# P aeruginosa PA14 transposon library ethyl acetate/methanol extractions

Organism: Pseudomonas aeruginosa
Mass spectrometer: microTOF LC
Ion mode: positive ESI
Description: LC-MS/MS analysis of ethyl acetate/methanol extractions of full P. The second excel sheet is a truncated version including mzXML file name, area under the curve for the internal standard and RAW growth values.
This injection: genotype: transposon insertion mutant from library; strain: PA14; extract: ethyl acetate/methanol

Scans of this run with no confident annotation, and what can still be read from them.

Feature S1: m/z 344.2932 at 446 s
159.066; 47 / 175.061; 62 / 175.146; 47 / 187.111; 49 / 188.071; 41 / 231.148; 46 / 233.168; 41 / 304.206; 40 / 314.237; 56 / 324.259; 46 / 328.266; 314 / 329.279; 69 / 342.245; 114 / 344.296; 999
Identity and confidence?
Ion formula probably C23H38NO+. A better scan would help confirm this.

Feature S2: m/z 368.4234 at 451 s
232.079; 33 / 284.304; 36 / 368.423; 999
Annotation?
Ion formula probably C25H54N+. A better scan would help confirm this.

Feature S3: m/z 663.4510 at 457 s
251.046; 57 [C12H12O4P+] / 327.073; 125 / 383.143; 246 [C22H24O4P+] / 384.146; 107 / 439.202; 444 [C26H32O4P+] / 440.209; 171 / 495.264; 999 [C30H40O4P+] / 496.266; 326 / 551.329; 668 [C34H48O4P+] / 552.332; 303 / 553.337; 44 / 607.392; 265 [C38H56O4P+ (loss of C4H8)] / 608.385; 177 / 663.445; 60
Annotation?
Likely Tris(2,4-di-tert-butylphenyl)phosphate, CC(C)(C)c1ccc(OP(=O)(Oc2ccc(C(C)(C)C)cc2C(C)(C)C)Oc2ccc(C(C)(C)C)cc2C(C)(C)C)c(C(C)(C)C)c1 (C42H63O4P, [M+H]+). Confidence 0.84.
Possible structures for C42H63O4P [M+H]+ (probability): Tris(2,4-di-tert-butylphenyl)phosphate, CC(C)(C)c1ccc(OP(=O)(Oc2ccc(C(C)(C)C)cc2C(C)(C)C)Oc2ccc(C(C)(C)C)cc2C(C)(C)C)c(C(C)(C)C)c1, p=84%; none of these, p=16%

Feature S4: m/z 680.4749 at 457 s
327.073; 121 / 363.179; 129 / 383.159; 218 / 439.201; 774 [C26H32O4P+] / 495.267; 749 [C30H40O4P+] / 496.276; 346 / 551.330; 999 [C34H48O4P+] / 552.328; 290 [C33H47NO4P+] / 607.394; 765 [C38H56O4P+ (loss of C4H11N)] / 608.399; 637 / 609.391; 149 / 663.455; 367 [C42H64O4P+ (loss of NH3)] / 664.460; 193 / 677.408; 218
Best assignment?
Ion formula probably C42H67NO4P+. Likely class: Organic phosphoric acids and derivatives. Confidence 0.86.

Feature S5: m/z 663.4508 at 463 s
138.057; 75 / 307.112; 86 / 327.080; 251 / 383.146; 458 / 384.148; 147 / 407.264; 90 / 439.203; 723 [C26H32O4P+] / 440.208; 154 / 495.263; 866 [C30H40O4P+] / 496.267; 401 / 551.334; 999 [C34H48O4P+] / 552.332; 204 / 607.390; 516 [C38H56O4P+ (loss of C4H8)] / 608.396; 125
Annotation?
Likely Tris(2,4-di-tert-butylphenyl)phosphate, CC(C)(C)c1ccc(OP(=O)(Oc2ccc(C(C)(C)C)cc2C(C)(C)C)Oc2ccc(C(C)(C)C)cc2C(C)(C)C)c(C(C)(C)C)c1 (C42H63O4P, [M+H]+). Likely class: Organic phosphoric acids and derivatives. Confidence 0.82.
Possible structures for C42H63O4P [M+H]+ (probability): Tris(2,4-di-tert-butylphenyl)phosphate, CC(C)(C)c1ccc(OP(=O)(Oc2ccc(C(C)(C)C)cc2C(C)(C)C)Oc2ccc(C(C)(C)C)cc2C(C)(C)C)c(C(C)(C)C)c1, p=82%; none of these, p=18%

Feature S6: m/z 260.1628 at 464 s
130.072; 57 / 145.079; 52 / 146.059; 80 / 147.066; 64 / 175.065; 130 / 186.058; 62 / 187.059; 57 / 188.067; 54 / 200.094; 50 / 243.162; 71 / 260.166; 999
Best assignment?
Ion formula probably C16H22NO2+.

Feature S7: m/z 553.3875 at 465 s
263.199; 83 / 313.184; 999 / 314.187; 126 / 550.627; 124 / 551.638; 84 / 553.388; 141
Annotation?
Ion formula probably C30H58NaO5S+. Confidence 0.71.
Possible structures for C30H58O5S [M+Na]+ (probability): Didodecyl 3,3'-sulphinylbispropionate, CCCCCCCCCCCCOC(=O)CC[S+]([O-])CCC(=O)OCCCCCCCCCCCC, p=37%; none of these, p=63%

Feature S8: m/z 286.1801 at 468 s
146.059; 162 [C9H8NO+] / 147.068; 275 / 159.063; 223 / 175.062; 755 / 176.072; 208 [C10H10NO2+] / 183.070; 113 / 185.120; 98 / 186.056; 458 [C11H8NO2+] / 187.064; 144 / 188.074; 199 / 189.078; 147 / 200.061; 113 / 203.086; 98 / 286.180; 999 [precursor]
Annotation?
Likely formula C18H23NO2 ([M+H]+, ion C18H24NO2+). Confidence 0.89.
Possible structures for C18H23NO2 [M+H]+ (probability): 1-hydroxy-2-(non-1-en-1-yl)quinolin-4-one, CCCCCCCC=Cc1cc(=O)c2ccccc2n1O, p=30%; CCCCCCCC=Cc1[nH]c2ccccc2c(=O)c1O (in silico), p=8%; none of these, p=62%

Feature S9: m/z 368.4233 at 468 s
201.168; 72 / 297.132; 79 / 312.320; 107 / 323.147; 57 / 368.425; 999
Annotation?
Ion formula probably C25H54N+.

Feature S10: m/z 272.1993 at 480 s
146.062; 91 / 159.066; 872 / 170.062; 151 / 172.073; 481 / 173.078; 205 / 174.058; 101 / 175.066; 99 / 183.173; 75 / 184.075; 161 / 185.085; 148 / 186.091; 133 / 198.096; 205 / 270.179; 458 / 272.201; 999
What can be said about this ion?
Ion formula probably C18H26NO+. A better scan would help confirm this.

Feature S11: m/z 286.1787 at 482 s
133.047; 191 / 146.055; 349 / 159.067; 639 / 174.050; 147 / 175.063; 654 / 176.066; 338 / 184.078; 206 / 186.054; 650 [C11H8NO2+] / 187.057; 143 / 188.067; 426 / 189.078; 132 / 200.069; 231 [C12H10NO2+ (loss of C6H14)] / 284.200; 169 / 286.183; 999 [precursor]
Identity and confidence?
Ion formula probably C18H24NO2+. A better scan would help confirm this. Confidence 0.74.

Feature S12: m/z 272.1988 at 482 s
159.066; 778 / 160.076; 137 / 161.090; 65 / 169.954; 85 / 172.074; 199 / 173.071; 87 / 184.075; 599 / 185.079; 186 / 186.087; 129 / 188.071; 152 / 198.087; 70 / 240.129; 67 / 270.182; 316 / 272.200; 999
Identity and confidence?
Probably not a sample metabolite as such: magnesium adduct ion, MgC13H27N3Na+. A better scan would help confirm this. Confidence 0.64.

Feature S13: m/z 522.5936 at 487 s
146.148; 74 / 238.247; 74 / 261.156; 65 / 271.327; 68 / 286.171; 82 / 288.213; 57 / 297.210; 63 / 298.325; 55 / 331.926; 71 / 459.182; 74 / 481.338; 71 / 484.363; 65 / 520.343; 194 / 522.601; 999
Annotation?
Ion formula probably C36H76N+. A better scan would help confirm this.

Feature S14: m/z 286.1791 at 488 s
147.068; 168 / 159.064; 383 / 175.062; 593 / 184.077; 115 [C12H10NO+] / 186.055; 450 [C11H8NO2+] / 188.068; 134 [C11H10NO2+ (loss of C7H14)] / 189.079; 81 / 200.079; 72 / 202.093; 69 / 240.228; 108 / 268.175; 72 / 284.198; 173 / 284.328; 291 / 286.182; 999 [precursor]
Which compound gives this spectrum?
Ion formula probably C18H24NO2+. Confidence 0.69.
Possible structures for C18H23NO2 [M+H]+ (probability): 1-hydroxy-2-(non-1-en-1-yl)quinolin-4-one, CCCCCCCC=Cc1cc(=O)c2ccccc2n1O, p=24%; 1-hydroxy-2-[(E)-non-2-enyl]quinolin-4-one, CCCCCCC=CCc1cc(=O)c2ccccc2n1O, p=5%; none of these, p=71%

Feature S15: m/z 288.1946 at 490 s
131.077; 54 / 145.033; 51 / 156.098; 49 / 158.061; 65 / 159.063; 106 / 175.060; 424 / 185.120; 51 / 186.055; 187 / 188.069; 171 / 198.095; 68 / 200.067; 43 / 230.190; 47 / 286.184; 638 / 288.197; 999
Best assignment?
The ion is C18H26NO2+. Much of the strong signal is not assigned to this ion.

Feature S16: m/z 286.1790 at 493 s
146.064; 71 / 147.060; 241 / 159.064; 173 / 161.075; 61 / 172.068; 74 / 175.063; 999 / 186.056; 662 [C11H8NO2+] / 187.060; 61 / 188.068; 202 [C11H10NO2+ (loss of C7H14)] / 200.092; 84 / 202.088; 64 [C12H12NO2+ (loss of C6H12)] / 241.228; 129 / 284.192; 100 / 284.337; 96
Best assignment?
Likely formula C18H23NO2 ([M+H]+, ion C18H24NO2+). A better scan would help confirm this. Confidence 0.83.
Possible structures for C18H23NO2 [M+H]+ (probability): 1-hydroxy-2-(non-1-en-1-yl)quinolin-4-one, CCCCCCCC=Cc1cc(=O)c2ccccc2n1O, p=30%; CCCCCCCC=Cc1[nH]c2ccccc2c(=O)c1O (in silico), p=6%; none of these, p=64%

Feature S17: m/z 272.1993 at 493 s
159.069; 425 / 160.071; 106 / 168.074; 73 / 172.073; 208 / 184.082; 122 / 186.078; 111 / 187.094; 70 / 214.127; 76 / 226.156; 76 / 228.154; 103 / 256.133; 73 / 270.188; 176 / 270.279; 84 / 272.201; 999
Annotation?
Tentatively 2-Nonylquinolin-4(1h)-One, CCCCCCCCCc1cc(=O)c2ccccc2[nH]1 or a related isomer (C18H25NO, [M+H]+).

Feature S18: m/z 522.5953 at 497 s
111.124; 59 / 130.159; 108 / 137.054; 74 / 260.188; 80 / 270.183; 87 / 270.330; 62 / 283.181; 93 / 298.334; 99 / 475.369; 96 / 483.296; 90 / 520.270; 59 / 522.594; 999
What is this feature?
Ion formula probably C36H76N+. A better scan would help confirm this.

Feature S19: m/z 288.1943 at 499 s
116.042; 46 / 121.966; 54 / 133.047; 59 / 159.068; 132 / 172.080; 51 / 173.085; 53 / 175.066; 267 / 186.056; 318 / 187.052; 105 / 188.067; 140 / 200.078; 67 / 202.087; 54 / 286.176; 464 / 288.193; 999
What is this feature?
Ion formula probably C18H26NO2+.

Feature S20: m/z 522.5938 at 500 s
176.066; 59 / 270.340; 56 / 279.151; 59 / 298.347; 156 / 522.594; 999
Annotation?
Ion formula probably C36H76N+.

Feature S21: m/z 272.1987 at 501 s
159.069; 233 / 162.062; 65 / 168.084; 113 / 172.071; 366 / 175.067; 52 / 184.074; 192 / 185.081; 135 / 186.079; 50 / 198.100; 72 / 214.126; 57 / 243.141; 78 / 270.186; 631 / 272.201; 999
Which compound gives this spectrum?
Probably not a sample metabolite as such: magnesium adduct ion, MgC13H27N3Na+. A better scan would help confirm this. Confidence 0.64.

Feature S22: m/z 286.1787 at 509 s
146.062; 75 [C9H8NO+] / 147.068; 73 / 159.073; 57 / 162.055; 66 [C9H8NO2+] / 172.072; 76 / 175.060; 345 / 184.077; 57 [C12H10NO+] / 185.085; 58 / 186.055; 567 [C11H8NO2+] / 188.067; 202 / 189.074; 57 / 198.090; 69 [C13H12NO+ (loss of C5H12O)] / 284.325; 58 / 286.182; 999 [precursor]
What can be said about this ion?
Likely formula C18H23NO2 ([M+H]+, ion C18H24NO2+). Likely class: Quinolines and derivatives. Confidence 0.80.
Possible structures for C18H23NO2 [M+H]+ (probability): 1-hydroxy-2-(non-1-en-1-yl)quinolin-4-one, CCCCCCCC=Cc1cc(=O)c2ccccc2n1O, p=10%; CCCCCC=CCc1c(C)c(O)c2ccccc2[n+]1[O-], p=4%; none of these, p=86%
